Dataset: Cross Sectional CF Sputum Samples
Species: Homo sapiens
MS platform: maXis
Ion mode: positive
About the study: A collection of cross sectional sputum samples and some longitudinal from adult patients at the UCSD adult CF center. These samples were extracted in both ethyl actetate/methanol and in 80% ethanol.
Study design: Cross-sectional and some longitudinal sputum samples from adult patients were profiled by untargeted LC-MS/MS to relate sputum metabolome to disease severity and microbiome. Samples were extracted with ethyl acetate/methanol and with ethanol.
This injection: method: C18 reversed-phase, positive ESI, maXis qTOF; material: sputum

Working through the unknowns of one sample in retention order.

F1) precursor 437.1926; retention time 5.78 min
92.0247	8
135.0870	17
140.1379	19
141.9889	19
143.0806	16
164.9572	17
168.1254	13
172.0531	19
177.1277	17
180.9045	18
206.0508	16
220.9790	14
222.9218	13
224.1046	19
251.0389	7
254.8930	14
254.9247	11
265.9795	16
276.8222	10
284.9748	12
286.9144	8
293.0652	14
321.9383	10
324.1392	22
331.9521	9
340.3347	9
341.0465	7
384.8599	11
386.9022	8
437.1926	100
Ion formula probably C24H30NaO6+. A better scan would help confirm this. Much of the strong signal is not assigned to this ion.

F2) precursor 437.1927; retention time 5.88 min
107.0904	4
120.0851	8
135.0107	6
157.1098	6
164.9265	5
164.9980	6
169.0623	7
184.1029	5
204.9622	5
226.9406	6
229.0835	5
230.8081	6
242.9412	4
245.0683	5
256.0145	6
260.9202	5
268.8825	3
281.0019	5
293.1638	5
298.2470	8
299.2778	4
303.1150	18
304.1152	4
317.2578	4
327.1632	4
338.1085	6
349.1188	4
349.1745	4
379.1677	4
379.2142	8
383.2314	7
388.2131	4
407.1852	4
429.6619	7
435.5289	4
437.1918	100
Ion formula probably C24H30NaO6+. A better scan would help confirm this.

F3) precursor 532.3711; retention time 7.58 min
86.0936	6
104.1080	27	C5H14NO+
146.9804	18
147.0214	14
181.1559	12	C10H22NaO+
195.0032	16	C3H9NaO6P+
207.0994	11
215.1113	8
233.0121	9
246.9110	7
267.8730	8
280.1496	8
281.1287	9
286.1539	6	C12H26NNaO3P+
296.2695	7
301.2897	6
303.8797	5
337.0641	7
341.3068	13	C21H41O3+ (loss of C5H15NNaO3P)
341.3440	4
355.2183	5
367.3202	7
394.3357	5
406.3354	4
407.8957	7
429.2666	4
471.2127	4
472.8885	6
473.3008	100	C23H47NaO6P+ (loss of C3H9N)
474.3028	20
474.4028	9
475.2431	5
475.3168	8	C23H49NaO6P+ (loss of C3H7N)
479.0513	5
487.2749	8
532.3682	11	C26H56NNaO6P+ precursor
A weak lead: LPC O-18:0, C26H56NO6P, [M+Na]+. Confidence 0.54.

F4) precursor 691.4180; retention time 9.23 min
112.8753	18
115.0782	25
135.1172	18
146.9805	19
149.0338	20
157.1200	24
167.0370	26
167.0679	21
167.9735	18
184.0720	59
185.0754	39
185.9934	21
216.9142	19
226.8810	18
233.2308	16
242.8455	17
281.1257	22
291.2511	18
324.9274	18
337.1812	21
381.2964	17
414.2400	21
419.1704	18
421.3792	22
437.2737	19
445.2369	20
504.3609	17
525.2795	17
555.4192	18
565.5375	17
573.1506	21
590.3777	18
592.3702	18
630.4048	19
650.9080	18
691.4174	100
By mass alone: 135.1172 C10H15+. No confident formula. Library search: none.

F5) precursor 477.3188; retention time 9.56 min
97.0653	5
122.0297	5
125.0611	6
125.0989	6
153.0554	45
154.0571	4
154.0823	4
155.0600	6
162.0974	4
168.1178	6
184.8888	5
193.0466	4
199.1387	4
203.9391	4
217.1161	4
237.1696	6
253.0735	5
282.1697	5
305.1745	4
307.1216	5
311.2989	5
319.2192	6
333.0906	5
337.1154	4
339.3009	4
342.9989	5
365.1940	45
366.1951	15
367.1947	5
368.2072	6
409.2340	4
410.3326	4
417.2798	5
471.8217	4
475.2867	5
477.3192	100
By mass alone: 153.0554 C8H9O3+, 97.0653 C6H9O+. No confident formula. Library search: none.

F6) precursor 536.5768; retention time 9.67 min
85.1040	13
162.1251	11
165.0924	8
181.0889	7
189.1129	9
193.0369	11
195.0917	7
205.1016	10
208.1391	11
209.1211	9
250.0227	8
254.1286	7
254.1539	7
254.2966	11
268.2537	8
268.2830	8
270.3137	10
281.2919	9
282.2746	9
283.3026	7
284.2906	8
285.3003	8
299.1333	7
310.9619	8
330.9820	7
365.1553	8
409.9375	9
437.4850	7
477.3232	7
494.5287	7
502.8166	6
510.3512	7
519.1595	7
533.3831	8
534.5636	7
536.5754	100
Ion formula probably C36H74NO+. A better scan would help confirm this.

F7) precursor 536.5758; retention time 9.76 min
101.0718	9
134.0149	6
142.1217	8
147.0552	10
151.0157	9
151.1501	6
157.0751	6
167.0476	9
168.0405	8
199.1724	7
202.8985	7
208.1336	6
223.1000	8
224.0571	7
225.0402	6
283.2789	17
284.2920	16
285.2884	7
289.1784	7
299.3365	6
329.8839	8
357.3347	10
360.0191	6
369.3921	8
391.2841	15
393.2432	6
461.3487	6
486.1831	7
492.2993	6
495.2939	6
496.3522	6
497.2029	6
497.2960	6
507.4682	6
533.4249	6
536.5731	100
Ion formula probably C36H74NO+. A better scan would help confirm this.

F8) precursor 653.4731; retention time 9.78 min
89.0608	10
145.0995	10
162.9998	11
184.8922	10
185.1295	9	C9H17N2O2+
201.1328	10
214.1504	9
219.1398	11
228.1410	24
229.1217	10	C15H17O2+
230.1489	11
246.1485	27	C15H20NO2+
246.1871	10
247.1391	22
249.0117	10
256.1317	26	C16H18NO2+
265.1388	10	C10H21N2O6+
265.1829	12	C19H23N+•
266.1485	10
274.1453	17	C16H20NO3+
275.1480	17	C13H23O6+
276.1450	11	C12H22NO6+
283.1453	11	C17H19N2O2+
292.1541	100	C16H22NO4+
292.1950	12	C20H24N2+•
293.1565	11
310.1629	48
311.1684	27	C13H27O8+
334.1656	10	C18H24NO5+
335.1802	13
353.1786	10
381.2692	11
391.2630	16
413.2857	10	C18H41N2O8+
469.3595	10
651.3881	12
Ion formula probably C36H65N2O8+. A better scan would help confirm this. Confidence 0.69.

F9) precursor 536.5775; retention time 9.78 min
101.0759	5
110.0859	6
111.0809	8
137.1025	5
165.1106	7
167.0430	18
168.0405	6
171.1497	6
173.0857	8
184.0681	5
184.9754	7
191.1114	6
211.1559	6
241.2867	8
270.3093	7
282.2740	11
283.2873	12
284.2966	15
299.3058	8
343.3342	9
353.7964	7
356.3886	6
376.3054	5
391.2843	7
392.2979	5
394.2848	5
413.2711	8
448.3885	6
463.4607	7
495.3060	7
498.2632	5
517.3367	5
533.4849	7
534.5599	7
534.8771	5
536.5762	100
Ion formula probably C36H74NO+. A better scan would help confirm this.

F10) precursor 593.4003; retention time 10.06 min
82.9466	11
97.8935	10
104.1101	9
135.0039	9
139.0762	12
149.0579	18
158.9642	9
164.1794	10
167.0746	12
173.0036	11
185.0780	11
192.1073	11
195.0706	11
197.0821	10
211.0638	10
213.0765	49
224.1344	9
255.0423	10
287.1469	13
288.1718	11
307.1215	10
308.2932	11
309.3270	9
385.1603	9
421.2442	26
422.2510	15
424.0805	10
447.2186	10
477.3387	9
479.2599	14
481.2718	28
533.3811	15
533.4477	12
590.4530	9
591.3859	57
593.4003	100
Mass differences fit C2H4O2 to 533.3811. By mass alone: 139.0762 C8H11O2+. No confident formula. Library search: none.

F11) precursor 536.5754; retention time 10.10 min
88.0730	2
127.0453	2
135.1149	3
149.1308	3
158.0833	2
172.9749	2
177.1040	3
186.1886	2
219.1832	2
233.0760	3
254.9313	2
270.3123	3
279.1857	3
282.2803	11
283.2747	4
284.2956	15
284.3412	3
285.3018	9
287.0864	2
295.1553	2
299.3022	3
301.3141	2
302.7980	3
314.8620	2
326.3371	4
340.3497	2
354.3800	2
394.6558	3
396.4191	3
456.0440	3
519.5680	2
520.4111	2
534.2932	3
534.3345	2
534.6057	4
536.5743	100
C36H74NO+; most likely C36H73NO as [M+H]+. No structure assigned.

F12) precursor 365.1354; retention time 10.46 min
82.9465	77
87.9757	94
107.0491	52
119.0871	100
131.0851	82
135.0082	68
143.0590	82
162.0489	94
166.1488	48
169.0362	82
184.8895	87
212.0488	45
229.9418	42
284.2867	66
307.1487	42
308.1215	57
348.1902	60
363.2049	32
Ion formula probably C22H21O5+. Possibly formed in the source. Much of the strong signal is not assigned to this ion.

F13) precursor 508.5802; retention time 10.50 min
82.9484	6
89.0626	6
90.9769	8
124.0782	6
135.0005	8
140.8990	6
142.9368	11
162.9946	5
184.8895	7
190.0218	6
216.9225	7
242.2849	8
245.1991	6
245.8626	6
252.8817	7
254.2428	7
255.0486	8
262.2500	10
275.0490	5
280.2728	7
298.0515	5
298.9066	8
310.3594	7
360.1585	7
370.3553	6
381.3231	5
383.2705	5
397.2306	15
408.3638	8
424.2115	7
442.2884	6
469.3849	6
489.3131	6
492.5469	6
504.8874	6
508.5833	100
Ion formula probably C35H74N+.

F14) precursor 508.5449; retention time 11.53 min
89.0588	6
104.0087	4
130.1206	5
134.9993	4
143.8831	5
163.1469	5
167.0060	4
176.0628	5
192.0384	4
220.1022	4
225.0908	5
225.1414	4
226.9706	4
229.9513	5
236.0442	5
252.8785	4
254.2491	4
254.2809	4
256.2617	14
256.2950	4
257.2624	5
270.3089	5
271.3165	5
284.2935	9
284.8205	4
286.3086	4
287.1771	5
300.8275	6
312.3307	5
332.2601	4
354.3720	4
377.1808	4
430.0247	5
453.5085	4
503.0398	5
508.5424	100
Ion formula probably C34H70NO+.

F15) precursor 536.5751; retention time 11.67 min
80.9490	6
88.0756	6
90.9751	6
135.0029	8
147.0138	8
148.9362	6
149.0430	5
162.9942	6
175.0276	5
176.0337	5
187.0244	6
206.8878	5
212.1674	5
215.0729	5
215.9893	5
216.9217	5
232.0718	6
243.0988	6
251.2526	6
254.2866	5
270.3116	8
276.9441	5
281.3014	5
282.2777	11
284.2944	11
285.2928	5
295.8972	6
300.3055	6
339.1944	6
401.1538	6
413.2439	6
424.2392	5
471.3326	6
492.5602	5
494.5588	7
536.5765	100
Ion formula probably C36H74NO+. A better scan would help confirm this.

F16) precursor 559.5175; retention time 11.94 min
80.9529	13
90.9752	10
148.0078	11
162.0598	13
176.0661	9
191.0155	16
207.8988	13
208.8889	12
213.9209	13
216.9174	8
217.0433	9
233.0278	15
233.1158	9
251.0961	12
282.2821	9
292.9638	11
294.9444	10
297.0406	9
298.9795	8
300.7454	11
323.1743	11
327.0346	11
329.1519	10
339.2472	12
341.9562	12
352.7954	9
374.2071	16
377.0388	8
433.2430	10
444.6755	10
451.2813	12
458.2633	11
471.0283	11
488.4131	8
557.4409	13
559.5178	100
Ion formula probably C34H68N2NaO2+. Another ion of the same compound would help confirm this. Much of the strong signal is not assigned to this ion.
